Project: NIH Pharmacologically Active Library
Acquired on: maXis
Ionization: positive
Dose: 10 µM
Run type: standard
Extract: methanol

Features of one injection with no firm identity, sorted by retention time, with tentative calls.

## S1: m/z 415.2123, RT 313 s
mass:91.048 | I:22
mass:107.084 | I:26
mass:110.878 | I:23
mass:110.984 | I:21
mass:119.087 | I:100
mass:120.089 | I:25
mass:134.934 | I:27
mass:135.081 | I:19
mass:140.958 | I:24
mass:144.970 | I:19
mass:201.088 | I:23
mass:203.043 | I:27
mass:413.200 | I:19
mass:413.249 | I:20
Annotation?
Composition C22H32NaO6+; not identified further. This scan alone may not settle the call. Some main peaks are unassigned, so the spectrum may be mixed.

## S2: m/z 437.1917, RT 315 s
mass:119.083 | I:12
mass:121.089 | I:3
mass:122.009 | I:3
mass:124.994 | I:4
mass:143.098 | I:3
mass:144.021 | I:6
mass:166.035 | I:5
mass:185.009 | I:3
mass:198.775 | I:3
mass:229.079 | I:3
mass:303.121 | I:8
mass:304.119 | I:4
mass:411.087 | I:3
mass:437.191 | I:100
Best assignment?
Best ion formula, uncertain: C24H30NaO6+. Another ion of the same compound would help confirm this.

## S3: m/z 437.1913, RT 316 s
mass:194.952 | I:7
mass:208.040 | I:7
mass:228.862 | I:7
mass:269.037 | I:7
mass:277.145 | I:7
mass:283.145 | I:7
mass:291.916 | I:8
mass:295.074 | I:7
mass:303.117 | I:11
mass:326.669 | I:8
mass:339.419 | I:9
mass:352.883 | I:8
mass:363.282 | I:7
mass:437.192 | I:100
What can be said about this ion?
Best ion formula, uncertain: C24H30NaO6+. Another ion of the same compound would help confirm this.

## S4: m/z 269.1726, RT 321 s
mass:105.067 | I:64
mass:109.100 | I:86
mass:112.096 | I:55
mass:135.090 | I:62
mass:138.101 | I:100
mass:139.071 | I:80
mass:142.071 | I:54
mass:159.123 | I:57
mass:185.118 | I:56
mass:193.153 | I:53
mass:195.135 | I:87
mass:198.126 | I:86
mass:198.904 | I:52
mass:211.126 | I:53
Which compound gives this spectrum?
Best ion formula, uncertain: C15H25O4+. This scan alone may not settle the call. Some main peaks are unassigned, so the spectrum may be mixed.

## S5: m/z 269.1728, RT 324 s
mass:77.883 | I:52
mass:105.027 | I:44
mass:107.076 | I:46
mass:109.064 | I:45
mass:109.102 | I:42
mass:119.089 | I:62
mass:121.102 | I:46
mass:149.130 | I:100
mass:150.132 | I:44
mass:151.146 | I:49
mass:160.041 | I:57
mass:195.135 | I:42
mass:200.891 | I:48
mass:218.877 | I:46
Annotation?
Best ion formula, uncertain: C15H25O4+. This scan alone may not settle the call. Some main peaks are unassigned, so the spectrum may be mixed.

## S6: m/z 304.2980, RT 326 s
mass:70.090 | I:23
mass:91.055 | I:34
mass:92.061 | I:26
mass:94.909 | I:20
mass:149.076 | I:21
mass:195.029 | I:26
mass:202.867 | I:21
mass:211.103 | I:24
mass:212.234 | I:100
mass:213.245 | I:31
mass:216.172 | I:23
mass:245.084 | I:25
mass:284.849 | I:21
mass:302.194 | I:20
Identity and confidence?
Best ion formula, uncertain: C21H38N+. Some main peaks are unassigned, so the spectrum may be mixed.

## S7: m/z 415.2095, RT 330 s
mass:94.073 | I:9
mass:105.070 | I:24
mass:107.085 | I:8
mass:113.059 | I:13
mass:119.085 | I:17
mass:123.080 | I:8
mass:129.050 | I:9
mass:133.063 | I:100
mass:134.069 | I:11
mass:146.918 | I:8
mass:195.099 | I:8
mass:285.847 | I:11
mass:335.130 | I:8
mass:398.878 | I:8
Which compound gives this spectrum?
C22H32NaO6+; most likely C22H32O6 as [M+Na]+. No structure assigned. This scan alone may not settle the call.
Annotated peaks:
  105.070: C8H9+
  107.085: C8H11+
  113.059: C6H9O2+
  119.085: C9H11+
  123.080: C8H11O+
  129.050: C4H10NaO3+
  195.099: C9H16NaO3+
Structure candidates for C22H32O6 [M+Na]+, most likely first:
  CC(=O)OCC(=CC(=O)O)CCC1C(C=O)=CC(O)C2C(C)(C)CCCC12C, p=0.24
  none of these, p=0.76

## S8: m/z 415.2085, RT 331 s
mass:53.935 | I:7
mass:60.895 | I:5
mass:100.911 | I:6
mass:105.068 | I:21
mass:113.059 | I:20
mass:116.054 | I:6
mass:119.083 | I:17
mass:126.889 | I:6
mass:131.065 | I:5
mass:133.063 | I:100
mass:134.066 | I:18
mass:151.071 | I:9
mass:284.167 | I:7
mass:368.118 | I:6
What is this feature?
C22H32NaO6+; most likely C22H32O6 as [M+Na]+. No structure assigned. This scan alone may not settle the call.
Annotated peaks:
  151.071: C7H12NaO2+
Structure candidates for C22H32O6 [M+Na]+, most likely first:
  CC(=O)OCC(=CC(=O)O)CCC1C(C=O)=CC(O)C2C(C)(C)CCCC12C, p=0.24
  none of these, p=0.76

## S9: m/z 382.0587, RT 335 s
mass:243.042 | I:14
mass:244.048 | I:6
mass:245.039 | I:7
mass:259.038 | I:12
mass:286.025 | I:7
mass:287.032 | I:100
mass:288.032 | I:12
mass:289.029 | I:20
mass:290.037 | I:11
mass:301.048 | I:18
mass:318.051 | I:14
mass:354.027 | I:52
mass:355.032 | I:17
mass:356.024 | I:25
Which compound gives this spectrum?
Likely Dehydrofelodipine, CCOC(=O)c1c(C)nc(C)c(C(=O)OC)c1-c1cccc(Cl)c1Cl (C18H17Cl2NO4, [M+H]+).
Annotated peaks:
  243.042: C11H12ClO4+
  286.025: C15H9ClNO3+
  288.032: C16H12Cl2N+
  290.037: C12H14Cl2NO3+
  318.051: C16H13ClNO4+
  354.027: C16H14Cl2NO4+

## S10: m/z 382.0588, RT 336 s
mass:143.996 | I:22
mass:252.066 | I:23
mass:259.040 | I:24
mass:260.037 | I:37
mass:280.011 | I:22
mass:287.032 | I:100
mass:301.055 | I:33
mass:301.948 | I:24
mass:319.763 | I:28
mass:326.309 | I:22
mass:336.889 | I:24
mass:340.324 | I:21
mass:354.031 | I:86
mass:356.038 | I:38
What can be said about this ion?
Best ion formula, uncertain: C18H18Cl2NO4+.

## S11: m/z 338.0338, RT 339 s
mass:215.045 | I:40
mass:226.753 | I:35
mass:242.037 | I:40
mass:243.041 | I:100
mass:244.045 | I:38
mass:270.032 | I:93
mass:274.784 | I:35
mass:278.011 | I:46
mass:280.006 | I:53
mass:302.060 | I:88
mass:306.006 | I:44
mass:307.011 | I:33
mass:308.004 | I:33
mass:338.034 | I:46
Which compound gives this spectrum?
Best ion formula, uncertain: C16H14Cl2NO3+.

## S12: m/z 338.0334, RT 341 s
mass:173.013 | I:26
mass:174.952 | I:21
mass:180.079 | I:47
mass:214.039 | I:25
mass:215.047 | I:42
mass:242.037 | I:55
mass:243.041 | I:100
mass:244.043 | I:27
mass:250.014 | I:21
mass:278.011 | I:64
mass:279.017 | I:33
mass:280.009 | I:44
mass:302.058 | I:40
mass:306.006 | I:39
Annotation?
Best ion formula, uncertain: C16H14Cl2NO3+.
Annotated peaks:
  180.079: C13H10N+
  215.047: C10H12ClO3+
  242.037: C14H9ClNO+
  278.011: C14H10Cl2NO+
  302.058: C16H13ClNO3+
  306.006: C15H10Cl2NO2+

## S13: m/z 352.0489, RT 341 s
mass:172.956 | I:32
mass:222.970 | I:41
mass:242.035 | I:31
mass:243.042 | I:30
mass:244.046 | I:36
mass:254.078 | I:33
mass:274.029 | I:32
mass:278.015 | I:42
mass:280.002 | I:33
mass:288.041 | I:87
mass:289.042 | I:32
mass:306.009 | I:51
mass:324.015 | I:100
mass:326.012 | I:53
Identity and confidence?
Best ion formula, uncertain: C17H16Cl2NO3+.
Annotated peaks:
  172.956: C7H3Cl2O+
  222.970: C11H5Cl2O+
  254.078: C15H12NO3+
  274.029: C14H9ClNO3+
  278.015: C14H10Cl2NO+
  288.041: C15H11ClNO3+
  306.009: C15H10Cl2NO2+
  324.015: C15H12Cl2NO3+

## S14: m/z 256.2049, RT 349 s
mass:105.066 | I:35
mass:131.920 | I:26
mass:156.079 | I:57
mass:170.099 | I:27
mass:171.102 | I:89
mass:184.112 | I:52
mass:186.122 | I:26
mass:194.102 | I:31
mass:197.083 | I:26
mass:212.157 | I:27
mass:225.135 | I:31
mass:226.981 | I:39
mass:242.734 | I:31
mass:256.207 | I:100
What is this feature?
Best ion formula, uncertain: C18H26N+. This scan alone may not settle the call. Some main peaks are unassigned, so the spectrum may be mixed.

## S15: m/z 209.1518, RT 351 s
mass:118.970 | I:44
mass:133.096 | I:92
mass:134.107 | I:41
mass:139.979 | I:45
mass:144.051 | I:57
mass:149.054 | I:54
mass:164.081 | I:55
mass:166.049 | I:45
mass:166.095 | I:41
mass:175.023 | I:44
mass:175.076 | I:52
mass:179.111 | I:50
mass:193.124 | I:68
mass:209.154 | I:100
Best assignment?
Best ion formula, uncertain: C13H21O2+. This scan alone may not settle the call. Some main peaks are unassigned, so the spectrum may be mixed.

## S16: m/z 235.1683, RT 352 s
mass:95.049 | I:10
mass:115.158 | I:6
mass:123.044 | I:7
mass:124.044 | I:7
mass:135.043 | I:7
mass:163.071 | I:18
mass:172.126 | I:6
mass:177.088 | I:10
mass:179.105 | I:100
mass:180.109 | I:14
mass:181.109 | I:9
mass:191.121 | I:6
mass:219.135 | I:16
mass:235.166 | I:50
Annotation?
Best ion formula, uncertain: C15H23O2+.
Annotated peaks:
  95.049: C6H7O+
  123.044: C7H7O2+
  135.043: C8H7O2+
  177.088: C11H13O2+
  179.105: C11H15O2+
  219.135: C14H19O2+
  235.166: C15H23O2+ precursor

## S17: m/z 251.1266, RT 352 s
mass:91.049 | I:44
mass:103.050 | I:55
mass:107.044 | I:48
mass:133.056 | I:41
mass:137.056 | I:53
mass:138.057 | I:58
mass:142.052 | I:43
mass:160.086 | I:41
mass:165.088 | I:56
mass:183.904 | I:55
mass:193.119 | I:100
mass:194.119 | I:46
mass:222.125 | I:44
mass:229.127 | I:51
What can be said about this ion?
Best ion formula, uncertain: C14H19O4+. This scan alone may not settle the call. Some main peaks are unassigned, so the spectrum may be mixed.

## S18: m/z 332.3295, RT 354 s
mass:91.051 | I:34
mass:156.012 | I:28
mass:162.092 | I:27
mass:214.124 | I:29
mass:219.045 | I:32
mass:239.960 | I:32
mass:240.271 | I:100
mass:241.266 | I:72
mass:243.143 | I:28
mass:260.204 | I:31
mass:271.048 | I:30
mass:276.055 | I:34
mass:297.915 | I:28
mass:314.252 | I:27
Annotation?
Best ion formula, uncertain: C23H42N+. Some main peaks are unassigned, so the spectrum may be mixed.

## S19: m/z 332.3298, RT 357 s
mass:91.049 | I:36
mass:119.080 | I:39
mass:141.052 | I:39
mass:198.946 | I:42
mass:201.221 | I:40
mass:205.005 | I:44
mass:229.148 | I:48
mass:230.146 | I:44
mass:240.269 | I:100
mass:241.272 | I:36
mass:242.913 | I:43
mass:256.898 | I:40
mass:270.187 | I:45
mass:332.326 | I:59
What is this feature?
Tentatively Benzyl-dimethyl-tetradecylammonium, CCCCCCCCCCCCCC[N+](C)(C)Cc1ccccc1 or a related isomer (C23H42N, [M]+). Some main peaks are unassigned, so the spectrum may be mixed.

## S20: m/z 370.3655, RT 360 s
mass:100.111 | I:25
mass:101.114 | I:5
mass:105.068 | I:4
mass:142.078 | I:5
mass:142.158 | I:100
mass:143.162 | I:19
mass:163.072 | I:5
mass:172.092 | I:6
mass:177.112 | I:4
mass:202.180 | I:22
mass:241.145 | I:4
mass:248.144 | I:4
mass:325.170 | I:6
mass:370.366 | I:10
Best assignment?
Best ion formula, uncertain: C23H48NO2+. This scan alone may not settle the call.
Annotated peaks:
  100.111: C6H14N+
  105.068: C8H9+
  142.158: C9H20N+
  202.180: C11H24NO2+
  370.366: C23H48NO2+ precursor

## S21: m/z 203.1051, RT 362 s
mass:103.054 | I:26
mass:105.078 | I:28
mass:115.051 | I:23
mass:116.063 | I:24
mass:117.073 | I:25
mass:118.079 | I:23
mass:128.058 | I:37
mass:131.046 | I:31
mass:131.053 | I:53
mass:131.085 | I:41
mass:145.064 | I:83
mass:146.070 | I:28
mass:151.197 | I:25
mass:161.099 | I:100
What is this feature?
Composition C13H15O2+; not identified further. This scan alone may not settle the call. Some main peaks are unassigned, so the spectrum may be mixed.

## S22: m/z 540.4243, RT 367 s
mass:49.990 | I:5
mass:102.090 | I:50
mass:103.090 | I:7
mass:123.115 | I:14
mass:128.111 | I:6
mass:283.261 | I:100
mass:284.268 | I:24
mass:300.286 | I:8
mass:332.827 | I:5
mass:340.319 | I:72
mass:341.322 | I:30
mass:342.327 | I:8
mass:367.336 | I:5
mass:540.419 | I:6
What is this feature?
C31H58NO6+; most likely C31H57NO6 as [M+H]+. No structure assigned. Class: Fatty Acyls.
Annotated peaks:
  102.090: C5H12NO+
  123.115: C9H15+
  283.261: C18H35O2+
  300.286: C18H38NO2+
  340.319: C21H42NO2+
  540.419: C31H58NO6+ precursor
Structure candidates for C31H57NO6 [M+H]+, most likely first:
  CCCCCCCCCCCCCCCC(=O)OCCN1C(C)(C)CC(OC(=O)CCC(=O)O)CC1(C)C (in silico), p=0.23
  none of these, p=0.77

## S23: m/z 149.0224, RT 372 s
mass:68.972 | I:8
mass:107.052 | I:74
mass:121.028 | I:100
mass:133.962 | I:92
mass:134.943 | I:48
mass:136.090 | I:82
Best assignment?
Best ion formula, uncertain: C8H5O3+. Possibly formed in the source. Some main peaks are unassigned, so the spectrum may be mixed.

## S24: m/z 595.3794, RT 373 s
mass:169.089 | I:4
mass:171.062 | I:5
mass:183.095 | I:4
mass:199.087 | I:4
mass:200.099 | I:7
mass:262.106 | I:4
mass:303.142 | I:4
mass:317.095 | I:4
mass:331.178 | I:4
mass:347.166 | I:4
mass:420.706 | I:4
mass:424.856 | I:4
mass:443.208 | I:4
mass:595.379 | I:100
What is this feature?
Best ion formula, uncertain: C33H55O9+. This scan alone may not settle the call.

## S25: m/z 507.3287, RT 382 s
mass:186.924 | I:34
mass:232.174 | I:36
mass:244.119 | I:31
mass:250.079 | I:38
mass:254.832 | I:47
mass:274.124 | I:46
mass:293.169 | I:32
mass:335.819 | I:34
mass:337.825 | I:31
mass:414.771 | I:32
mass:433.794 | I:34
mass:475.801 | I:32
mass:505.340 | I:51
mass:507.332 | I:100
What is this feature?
Best ion formula, uncertain: C29H47O7+. This scan alone may not settle the call. Some main peaks are unassigned, so the spectrum may be mixed.

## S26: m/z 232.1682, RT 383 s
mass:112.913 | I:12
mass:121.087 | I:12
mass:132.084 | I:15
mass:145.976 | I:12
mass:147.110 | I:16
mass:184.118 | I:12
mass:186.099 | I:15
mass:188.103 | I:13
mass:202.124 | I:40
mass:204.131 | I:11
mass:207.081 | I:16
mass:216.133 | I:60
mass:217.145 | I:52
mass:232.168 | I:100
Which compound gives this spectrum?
Best ion formula, uncertain: C15H22NO+. This scan alone may not settle the call. Some main peaks are unassigned, so the spectrum may be mixed.

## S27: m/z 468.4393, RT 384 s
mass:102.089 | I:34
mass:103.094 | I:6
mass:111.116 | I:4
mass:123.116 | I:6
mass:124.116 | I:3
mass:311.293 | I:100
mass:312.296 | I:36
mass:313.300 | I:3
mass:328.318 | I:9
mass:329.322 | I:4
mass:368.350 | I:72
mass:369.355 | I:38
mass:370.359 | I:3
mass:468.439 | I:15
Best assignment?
Tentatively CCCCCCCCCCCCCCCCCC(=O)OCCN1C(C)(C)CC(O)CC1(C)C or a related isomer (C29H57NO3, [M+H]+). Class: Fatty Acyls.
Annotated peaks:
  102.089: C5H12NO+
  123.116: C9H15+
  311.293: C20H39O2+
  328.318: C20H42NO2+
  368.350: C23H46NO2+
  468.439: C29H58NO3+ precursor
Structure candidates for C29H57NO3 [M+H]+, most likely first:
  CCCCCCCCCCCCCCCCCC(=O)OCCN1C(C)(C)CC(O)CC1(C)C, p=0.61
  none of these, p=0.39

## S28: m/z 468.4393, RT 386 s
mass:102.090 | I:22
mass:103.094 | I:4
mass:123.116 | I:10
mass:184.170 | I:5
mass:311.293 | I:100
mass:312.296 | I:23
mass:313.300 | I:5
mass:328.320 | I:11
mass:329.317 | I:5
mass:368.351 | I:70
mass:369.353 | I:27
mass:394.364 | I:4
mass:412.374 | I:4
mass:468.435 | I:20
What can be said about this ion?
Tentatively CCCCCCCCCCCCCCCCCC(=O)OCCN1C(C)(C)CC(O)CC1(C)C or a related isomer (C29H57NO3, [M+H]+).
Annotated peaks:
  102.090: C5H12NO+
  123.116: C9H15+
  184.170: C11H22NO+
  311.293: C20H39O2+
  328.320: C20H42NO2+
  368.351: C23H46NO2+
  394.364: C25H48NO2+
  468.435: C29H58NO3+ precursor
Structure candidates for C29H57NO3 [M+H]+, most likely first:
  CCCCCCCCCCCCCCCCCC(=O)OCCN1C(C)(C)CC(O)CC1(C)C, p=0.62
  none of these, p=0.38

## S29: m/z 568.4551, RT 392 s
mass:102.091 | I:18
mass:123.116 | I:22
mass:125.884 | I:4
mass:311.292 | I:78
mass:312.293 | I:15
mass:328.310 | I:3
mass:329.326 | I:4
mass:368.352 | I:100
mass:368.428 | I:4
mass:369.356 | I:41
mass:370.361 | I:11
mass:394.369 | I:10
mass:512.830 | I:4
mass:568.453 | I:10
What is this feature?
C33H62NO6+; most likely C33H61NO6 as [M+H]+. No structure assigned.
Annotated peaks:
  102.091: C5H12NO+
  123.116: C9H15+
  311.292: C20H39O2+
  368.352: C23H46NO2+
  394.369: C25H48NO2+
  568.453: C33H62NO6+ precursor
Structure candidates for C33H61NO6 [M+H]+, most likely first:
  CCCCCCCCCCCCCCCCCC(=O)OCCN1C(C)(C)CC(OC(=O)CCC(=O)O)CC1(C)C (in silico), p=0.21
  none of these, p=0.79
